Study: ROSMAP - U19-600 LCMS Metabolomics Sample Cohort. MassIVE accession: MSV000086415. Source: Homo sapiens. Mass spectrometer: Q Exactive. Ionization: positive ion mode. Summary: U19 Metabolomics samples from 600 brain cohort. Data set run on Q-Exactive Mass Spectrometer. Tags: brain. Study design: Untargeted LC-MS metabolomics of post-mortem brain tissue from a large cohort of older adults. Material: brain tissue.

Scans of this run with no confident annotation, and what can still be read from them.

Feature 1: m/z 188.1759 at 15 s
58.066	67	C3H8N+
60.082	44	C3H10N+
70.066	509	C4H8N+
71.069	85
72.081	999	C4H10N+
74.072	71
76.076	56	C3H10NO+
84.045	110	C4H6NO+
84.081	250	C5H10N+
100.076	245	C5H10NO+
102.055	44
114.092	43	C6H12NO+
116.071	95
117.102	39
119.030	119
126.055	43
126.092	159
127.087	41
129.015	54
129.102	65	C6H13N2O+
130.050	96
130.086	121
130.098	264	C5H12N3O+
137.041	40
144.113	69	C6H14N3O+
147.025	488
148.026	41
148.060	40
161.052	115
165.036	65
170.092	52
171.149	120	C9H19N2O+
172.060	48
173.092	37
179.063	38
188.176	115	C9H22N3O+ precursor
Interpretation: Tentatively N1-Acetylspermidine, CC(=O)NCCCNCCCCN (C9H21N3O, [M+H]+).
Chance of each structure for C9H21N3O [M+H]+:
  56% N1-Acetylspermidine, CC(=O)NCCCNCCCCN
  3% N8-Acetylspermidine, CC(=O)NCCCCNCCCN
  41% none of these

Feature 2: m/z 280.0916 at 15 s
72.081	30
81.034	48	C5H5O+
86.097	163	C5H12N+
97.029	46	C5H5O2+
104.107	854	C5H14NO+ choline
105.111	57
130.050	41	C5H8NO3+
150.077	81
180.065	33
216.123	56
221.018	999	C5H11NaO6P+ from *CCOP(=O)([O-])OCC(O)CO
222.022	64
244.118	51
262.092	52
262.128	103
280.092	392	C8H20NNaO6P+ precursor
Interpretation: [M+Na]+ of C8H20NO6P, probably Glycero-3-phosphocholine, C[N+](C)(C)CCOP(=O)([O-])OCC(O)CO. Likely class: Glycerophospholipids.
Chance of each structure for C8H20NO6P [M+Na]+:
  80% Glycero-3-phosphocholine, C[N+](C)(C)CCOP(=O)([O-])OCC(O)CO
  20% none of these

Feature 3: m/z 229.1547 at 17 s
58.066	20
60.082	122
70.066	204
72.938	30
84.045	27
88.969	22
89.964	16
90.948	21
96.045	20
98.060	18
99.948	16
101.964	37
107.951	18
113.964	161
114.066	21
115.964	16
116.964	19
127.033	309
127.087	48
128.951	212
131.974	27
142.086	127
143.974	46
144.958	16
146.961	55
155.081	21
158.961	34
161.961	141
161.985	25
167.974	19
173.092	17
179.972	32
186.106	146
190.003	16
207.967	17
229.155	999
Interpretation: Tentative composition C11H21N2O3+. This scan alone may not settle the call.

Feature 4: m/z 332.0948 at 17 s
70.066	49	C4H8N+
84.045	113	C4H6NO+
84.081	45	C5H10N+
97.029	43	C5H5O2+
102.055	60	C4H8NO2+
123.055	42
124.938	102
129.102	43
130.050	47	C5H8NO3+
132.077	43
136.062	64
143.032	122	C4H8NaO4+
146.982	44
147.076	44
149.060	96	C9H9O2+
158.013	47
176.032	78
185.990	200
186.007	94
187.071	82
204.018	217
206.056	84
210.074	55	C8H13NNaO4+
211.058	87	C8H12NaO5+
212.925	110
222.029	131
226.069	117	C8H13NNaO5+
236.053	59
252.084	85	C10H15NNaO5+
272.074	178
273.969	40
296.074	170
314.085	999	C11H17NNaO8+
315.050	106
315.088	141
332.095	897	C11H19NNaO9+ precursor
Interpretation: [M+Na]+ of C11H19NO9; probably N-acetylneuraminate, CC(=O)NC1C(O)CC(O)(C(=O)O)OC1C(O)C(O)CO or a near isomer.
Chance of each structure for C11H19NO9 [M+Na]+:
  35% N-acetylneuraminate, CC(=O)NC1C(O)CC(O)(C(=O)O)OC1C(O)C(O)CO
  6% CC(=O)NC(O)(CC(=O)C(=O)O)CC(O)C(O)C(O)CO
  6% CC(=O)NC1CC(O)(C(=O)O)OC(C(O)C(O)CO)C1O
  6% CC(=O)N(O)C1C(O)CC(O)(C(=O)O)OC1CC(O)CO
  47% none of these

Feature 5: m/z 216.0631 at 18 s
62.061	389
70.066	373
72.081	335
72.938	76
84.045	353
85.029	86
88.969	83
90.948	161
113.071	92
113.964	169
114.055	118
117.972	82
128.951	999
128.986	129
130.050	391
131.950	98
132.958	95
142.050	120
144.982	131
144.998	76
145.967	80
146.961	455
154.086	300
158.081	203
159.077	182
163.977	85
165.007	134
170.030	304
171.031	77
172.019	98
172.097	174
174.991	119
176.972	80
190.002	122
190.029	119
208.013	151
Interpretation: Tentative composition C5H15NO6P+. This scan alone may not settle the call. Some main peaks are unassigned, so the spectrum may be mixed.

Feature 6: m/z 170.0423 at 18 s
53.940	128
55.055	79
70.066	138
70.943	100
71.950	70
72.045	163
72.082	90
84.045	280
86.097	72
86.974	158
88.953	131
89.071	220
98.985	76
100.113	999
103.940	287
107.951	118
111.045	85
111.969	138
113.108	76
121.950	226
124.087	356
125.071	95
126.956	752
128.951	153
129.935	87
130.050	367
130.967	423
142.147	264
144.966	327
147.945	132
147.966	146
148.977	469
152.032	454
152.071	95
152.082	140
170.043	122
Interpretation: Ion C5H9NNaO4+, likely [M+Na]+ of C5H9NO4; structure open. Some main peaks are unassigned, so the spectrum may be mixed.

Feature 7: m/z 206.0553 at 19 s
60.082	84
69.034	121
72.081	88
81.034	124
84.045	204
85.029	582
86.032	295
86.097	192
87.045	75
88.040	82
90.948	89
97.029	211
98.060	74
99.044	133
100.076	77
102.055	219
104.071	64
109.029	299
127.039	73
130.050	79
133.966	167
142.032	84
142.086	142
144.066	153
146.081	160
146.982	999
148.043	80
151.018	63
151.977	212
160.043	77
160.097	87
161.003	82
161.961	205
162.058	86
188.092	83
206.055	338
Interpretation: Tentative composition C5H14NNaO4P+. This scan alone may not settle the call.

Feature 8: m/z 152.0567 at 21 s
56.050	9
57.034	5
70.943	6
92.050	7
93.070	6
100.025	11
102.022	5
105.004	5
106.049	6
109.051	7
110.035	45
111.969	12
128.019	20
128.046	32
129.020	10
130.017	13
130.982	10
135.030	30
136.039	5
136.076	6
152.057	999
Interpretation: The ion is C5H6N5O+.

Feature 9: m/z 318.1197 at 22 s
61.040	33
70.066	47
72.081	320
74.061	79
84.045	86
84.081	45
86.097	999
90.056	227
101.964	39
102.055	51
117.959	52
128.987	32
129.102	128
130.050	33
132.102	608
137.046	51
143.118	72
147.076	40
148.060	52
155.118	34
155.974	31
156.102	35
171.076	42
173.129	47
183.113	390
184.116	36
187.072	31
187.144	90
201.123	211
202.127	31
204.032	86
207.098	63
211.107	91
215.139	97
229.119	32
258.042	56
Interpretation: Small ions: 148.060 C5H10NO4+, 143.118 C7H15N2O+, 137.046 C5H5N4O+, 132.102 C6H14NO2+, 129.102 C6H13N2O+, 102.055 C4H8NO2+, 90.056 C3H8NO2+, 86.097 C5H12N+, 84.045 C4H6NO+. Commonly read as 86.097 (leucine or isoleucine immonium), though other structures fit. Tentative formulas, best first: C14H16N5O4+ 0.38. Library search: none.

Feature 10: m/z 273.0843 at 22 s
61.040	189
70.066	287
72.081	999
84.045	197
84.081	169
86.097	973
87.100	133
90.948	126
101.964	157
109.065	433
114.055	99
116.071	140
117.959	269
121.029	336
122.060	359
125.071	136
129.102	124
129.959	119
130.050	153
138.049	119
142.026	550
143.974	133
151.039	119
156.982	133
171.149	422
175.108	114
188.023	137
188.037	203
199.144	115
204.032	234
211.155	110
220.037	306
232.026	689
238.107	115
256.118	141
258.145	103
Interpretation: Mass differences fit H3PO4 to 175.108. Small ions: 151.039 C8H7O3+, 130.050 C5H8NO3+, 129.102 C6H13N2O+, 125.071 C6H9N2O+, 122.060 C7H8NO+, 116.071 C5H10NO2+, 114.055 C5H8NO2+, 109.065 C7H9O+, 86.097 C5H12N+, 84.081 C5H10N+, 84.045 C4H6NO+. Commonly read as 86.097 (leucine or isoleucine immonium), 84.081 (lysine or pipecolate immonium), 84.045 (glutamate or glutamine fragment), though other structures fit. Formula: undetermined. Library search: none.

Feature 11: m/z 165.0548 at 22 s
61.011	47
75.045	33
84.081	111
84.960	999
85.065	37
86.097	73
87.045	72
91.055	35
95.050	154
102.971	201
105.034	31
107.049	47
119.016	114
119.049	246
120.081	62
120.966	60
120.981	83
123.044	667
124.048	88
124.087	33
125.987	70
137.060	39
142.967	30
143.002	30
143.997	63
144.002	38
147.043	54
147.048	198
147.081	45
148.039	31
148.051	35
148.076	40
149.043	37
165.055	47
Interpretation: Mass differences fit C2H2O to 123.044, CH2O2 to 119.049. Small ions: 123.044 C7H7O2+, 95.050 C6H7O+, 87.045 C4H7O2+, 86.097 C5H12N+. Formula: undetermined. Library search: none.

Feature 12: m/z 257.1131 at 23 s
82.066	47	C5H8N+
86.097	39	C5H12N+
97.029	27	C5H5O2+
104.107	549	C5H14NO+
105.111	18
108.045	166	C6H6NO+
125.000	41
125.071	535	C6H9N2O+
126.075	36
149.023	47	C8H5O3+
184.073	33
200.092	21
240.087	321	C11H14NO5+
241.090	50
257.113	999	C11H17N2O5+ precursor
Interpretation: Tentatively 1-(beta-Ribofuranosyl)-1,4-dihydronicotinamide, NC(=O)C1=CN(C2OC(CO)C(O)C2O)C=CC1 (C11H16N2O5, [M+H]+).
Chance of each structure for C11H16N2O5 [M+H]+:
  53% 1-(beta-Ribofuranosyl)-1,4-dihydronicotinamide, NC(=O)C1=CN(C2OC(CO)C(O)C2O)C=CC1
  4% O=C(NC1OC(CO)C(O)C1O)C1=CN=CCC1
  43% none of these

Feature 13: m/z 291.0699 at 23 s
58.066	159	C3H8N+
60.045	30
70.066	77	C4H8N+
72.081	92	C4H10N+
74.061	43	C3H8NO+
84.045	36
86.097	138
88.040	44	C3H6NO2+
116.071	43	C5H10NO2+
121.029	37
130.050	33
132.102	47
142.086	91	C7H12NO2+
159.028	999	C5H4N4NaO+
160.031	63
161.032	43
161.092	59
173.129	95
174.993	36
175.002	57
175.119	40
185.092	37
191.103	72
201.124	36
268.891	45
274.092	33
291.070	74	C10H12N4NaO5+ precursor
Interpretation: Tentative composition C10H12N4NaO5+.
Chance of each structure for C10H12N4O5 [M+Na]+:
  35% Inosine, O=c1nc[nH]c2c1ncn2C1OC(CO)C(O)C1O
  65% none of these

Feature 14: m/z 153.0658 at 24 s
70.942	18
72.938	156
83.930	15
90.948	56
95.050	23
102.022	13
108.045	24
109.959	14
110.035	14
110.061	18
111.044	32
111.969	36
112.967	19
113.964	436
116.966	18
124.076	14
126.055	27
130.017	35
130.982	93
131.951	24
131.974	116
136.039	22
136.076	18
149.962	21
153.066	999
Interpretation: Ion C7H9N2O2+, likely [M+H]+ of C7H8N2O2; structure open.

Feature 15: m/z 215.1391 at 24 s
61.040	119
70.066	999	C4H8N+
71.050	41	C4H7O+
71.069	39
72.081	178	C4H10N+
81.034	39
84.045	85	C4H6NO+
86.061	104	C4H8NO+
86.097	74	C5H12N+
87.045	44	C4H7O2+
95.050	107	C6H7O+
100.076	77	C5H10NO+
109.065	43	C7H9O+
113.035	48	C4H5N2O2+
113.060	153	C6H9O2+
113.964	82
114.055	41	C5H8NO2+
116.071	308	C5H10NO2+
128.951	113
129.954	43
130.050	43	C5H8NO3+
138.091	86	C8H12NO+
139.075	110	C8H11O2+
141.066	68	C6H9N2O2+
152.070	67	C8H10NO2+
154.087	67	C8H12NO2+
156.065	120	C7H10NO3+
156.102	60	C8H14NO2+
170.030	81
170.118	49	C9H16NO2+
173.092	48	C7H13N2O3+
179.071	45
181.097	95	C9H13N2O2+
193.002	40
200.128	74
215.139	378	C10H19N2O3+ precursor
Interpretation: Ion C10H19N2O3+, likely [M+H]+ of C10H18N2O3; structure open.

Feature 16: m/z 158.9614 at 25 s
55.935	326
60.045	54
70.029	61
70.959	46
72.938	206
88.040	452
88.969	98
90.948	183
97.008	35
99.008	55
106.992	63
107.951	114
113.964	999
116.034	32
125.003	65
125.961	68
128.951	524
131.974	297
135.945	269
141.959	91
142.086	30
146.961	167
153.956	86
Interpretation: Reads as inorganic or metal-containing ion.
